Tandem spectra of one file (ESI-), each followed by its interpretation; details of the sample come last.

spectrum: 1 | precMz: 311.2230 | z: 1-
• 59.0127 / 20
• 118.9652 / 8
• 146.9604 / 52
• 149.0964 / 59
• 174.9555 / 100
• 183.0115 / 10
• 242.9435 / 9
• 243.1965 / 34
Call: Ion formula probably C18H31O4-. This spectrum alone may not be enough to confirm it. The spectrum may be mixed. tR 495 s. CE 40.

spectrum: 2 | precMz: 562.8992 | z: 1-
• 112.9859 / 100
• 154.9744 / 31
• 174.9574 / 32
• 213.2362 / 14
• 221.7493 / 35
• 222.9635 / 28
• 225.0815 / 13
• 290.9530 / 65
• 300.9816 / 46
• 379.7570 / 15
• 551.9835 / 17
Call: Reads as inorganic or metal-containing ion. (p = 0.65). tR 495 s. CE 40.

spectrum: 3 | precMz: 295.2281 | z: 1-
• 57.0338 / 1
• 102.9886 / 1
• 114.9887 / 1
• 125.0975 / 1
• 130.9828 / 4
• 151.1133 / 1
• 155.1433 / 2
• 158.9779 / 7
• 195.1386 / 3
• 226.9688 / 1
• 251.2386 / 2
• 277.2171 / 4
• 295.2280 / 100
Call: Unknown. tR 498 s. CE 40.

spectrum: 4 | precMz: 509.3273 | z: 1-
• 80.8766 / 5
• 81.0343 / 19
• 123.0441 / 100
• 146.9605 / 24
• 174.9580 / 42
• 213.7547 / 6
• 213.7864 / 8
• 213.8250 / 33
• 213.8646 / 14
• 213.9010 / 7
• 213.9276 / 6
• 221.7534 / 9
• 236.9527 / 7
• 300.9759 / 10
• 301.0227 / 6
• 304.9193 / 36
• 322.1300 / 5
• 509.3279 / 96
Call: No confident match or formula. The spectrum may be mixed. tR 501 s. CE 40.

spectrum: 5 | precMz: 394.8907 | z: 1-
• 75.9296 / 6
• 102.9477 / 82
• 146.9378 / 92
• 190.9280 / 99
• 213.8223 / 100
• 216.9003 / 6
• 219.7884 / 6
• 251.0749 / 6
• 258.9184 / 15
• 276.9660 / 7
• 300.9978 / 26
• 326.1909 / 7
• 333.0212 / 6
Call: Reads as inorganic or metal-containing ion. (p = 0.80). tR 504 s. CE 40.

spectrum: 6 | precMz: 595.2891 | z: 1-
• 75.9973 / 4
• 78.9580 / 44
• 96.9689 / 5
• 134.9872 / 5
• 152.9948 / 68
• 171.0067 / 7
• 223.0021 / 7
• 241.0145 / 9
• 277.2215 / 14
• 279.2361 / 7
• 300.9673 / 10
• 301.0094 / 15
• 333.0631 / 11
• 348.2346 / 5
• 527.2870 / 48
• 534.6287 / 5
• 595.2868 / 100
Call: The ion is C27H48O12P-. This scan alone may not settle the call. (p = 0.98). tR 504 s. CE 40.
Peak assignments: 78.9580 = O3P- | 96.9689 = H2O4P- | 152.9948 = C3H6O5P- | 301.0094 = C11H10O8P- | 595.2868 = C27H48O12P- (precursor)

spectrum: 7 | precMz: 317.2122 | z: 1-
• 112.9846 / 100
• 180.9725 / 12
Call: Ion formula probably C20H29O3-. This spectrum alone may not be enough to confirm it. Much of the strong signal is not assigned to this ion. The spectrum may be mixed. tR 507 s. CE 40.

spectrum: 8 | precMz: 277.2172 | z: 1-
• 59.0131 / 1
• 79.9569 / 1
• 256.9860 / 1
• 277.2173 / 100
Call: The ion is C18H29O2-. May be an in-source fragment. tR 512 s. CE 40.

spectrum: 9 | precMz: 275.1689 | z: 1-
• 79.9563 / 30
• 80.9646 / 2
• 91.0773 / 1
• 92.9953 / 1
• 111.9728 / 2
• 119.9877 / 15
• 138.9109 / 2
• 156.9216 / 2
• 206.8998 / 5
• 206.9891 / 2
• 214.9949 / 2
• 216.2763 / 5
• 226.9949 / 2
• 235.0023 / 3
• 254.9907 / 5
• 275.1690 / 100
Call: Ranked ion formulas (unconfirmed): C14H27O3S- (36% of fragment height). tR 514 s. CE 40.

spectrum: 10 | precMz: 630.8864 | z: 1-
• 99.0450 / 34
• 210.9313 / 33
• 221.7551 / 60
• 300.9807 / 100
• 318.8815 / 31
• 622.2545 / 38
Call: Reads as inorganic or metal-containing ion. (p = 0.65). tR 515 s. CE 40.

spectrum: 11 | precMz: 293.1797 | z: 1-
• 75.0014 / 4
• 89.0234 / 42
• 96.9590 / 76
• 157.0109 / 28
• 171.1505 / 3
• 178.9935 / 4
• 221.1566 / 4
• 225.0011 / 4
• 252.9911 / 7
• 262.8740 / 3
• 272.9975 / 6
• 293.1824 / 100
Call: Ranked ion formulas (unconfirmed): C14H29O4S- (61% of fragment height). Top candidate: [M-H]- of C14H30O4S. Assuming C14H29O4S-: fragment formulas: 221.1566 C11H25O2S-, 96.9590 HO4S-, 89.0234 C3H5O3-. The spectrum may be mixed. tR 516 s. CE 40.

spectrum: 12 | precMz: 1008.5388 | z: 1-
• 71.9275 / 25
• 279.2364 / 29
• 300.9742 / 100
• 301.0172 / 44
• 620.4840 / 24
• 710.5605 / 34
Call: Ion formula probably C48H82NO21-. Another ion of the same compound would help confirm this. (p = 0.65). tR 516 s. CE 40.
Peak assignments: 301.0172 = C11H9O10- | 620.4840 = C37H66NO6-

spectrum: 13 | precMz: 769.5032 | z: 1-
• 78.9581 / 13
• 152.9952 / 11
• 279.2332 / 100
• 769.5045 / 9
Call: The ion is C42H74O10P-. This scan alone may not settle the call. tR 517 s. CE 40.

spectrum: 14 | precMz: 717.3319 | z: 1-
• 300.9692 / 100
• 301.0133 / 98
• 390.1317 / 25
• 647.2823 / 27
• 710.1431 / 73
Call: The ion is C32H52F3O14-. Another ion of the same compound would help confirm this. tR 520 s. CE 40.

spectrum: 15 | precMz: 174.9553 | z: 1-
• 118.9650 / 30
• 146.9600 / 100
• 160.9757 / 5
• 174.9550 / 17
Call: Ion formula probably CH3O8S-. May be an in-source fragment. (p = 0.81). tR 522 s. CE 40.
Peak assignments: 146.9600 = H3O7S- (CO lost) | 174.9550 = CH3O8S- (precursor)

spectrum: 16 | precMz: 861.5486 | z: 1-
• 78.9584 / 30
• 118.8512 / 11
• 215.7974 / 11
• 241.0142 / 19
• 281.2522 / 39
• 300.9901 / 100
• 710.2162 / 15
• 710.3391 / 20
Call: Ion formula probably C45H82O13P-. The spectrum may be mixed. tR 522 s. CE 40.

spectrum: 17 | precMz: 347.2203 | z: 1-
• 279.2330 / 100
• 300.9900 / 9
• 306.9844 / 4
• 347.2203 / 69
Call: Ion formula probably C21H31O4-. tR 522 s. CE 40.

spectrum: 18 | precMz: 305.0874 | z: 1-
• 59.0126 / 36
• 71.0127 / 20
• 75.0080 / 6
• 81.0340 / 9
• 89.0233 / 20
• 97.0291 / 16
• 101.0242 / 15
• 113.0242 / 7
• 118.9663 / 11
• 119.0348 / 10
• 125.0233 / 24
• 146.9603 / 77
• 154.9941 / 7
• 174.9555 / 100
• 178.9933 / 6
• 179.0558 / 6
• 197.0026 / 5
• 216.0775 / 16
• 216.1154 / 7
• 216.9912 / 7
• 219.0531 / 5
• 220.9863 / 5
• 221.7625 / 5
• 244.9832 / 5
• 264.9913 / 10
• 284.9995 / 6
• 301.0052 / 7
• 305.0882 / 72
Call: Not annotated. The spectrum may be mixed. tR 522 s. CE 40.

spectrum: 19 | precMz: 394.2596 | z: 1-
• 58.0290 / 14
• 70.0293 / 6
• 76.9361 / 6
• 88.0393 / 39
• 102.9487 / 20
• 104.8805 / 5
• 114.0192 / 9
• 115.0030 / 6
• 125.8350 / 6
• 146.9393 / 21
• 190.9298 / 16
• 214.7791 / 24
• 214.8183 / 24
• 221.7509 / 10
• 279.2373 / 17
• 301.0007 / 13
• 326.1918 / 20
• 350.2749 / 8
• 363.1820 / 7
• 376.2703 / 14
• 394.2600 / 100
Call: Not annotated. The spectrum may be mixed. tR 531 s. CE 40.

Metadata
Organism or sample type: Triticum aestivum
MS platform: Thermo Q Exactive HF-X Orbitrap
This injection: extract: 80% methanol; method: negative polarity, C18; material: grain; strain: Zhoumai 22; chromatography: Reversed phase; Thermo Hypersil GOLD C18 (100 x 2.1mm, 1.9um); sample source: wheat grains
Study: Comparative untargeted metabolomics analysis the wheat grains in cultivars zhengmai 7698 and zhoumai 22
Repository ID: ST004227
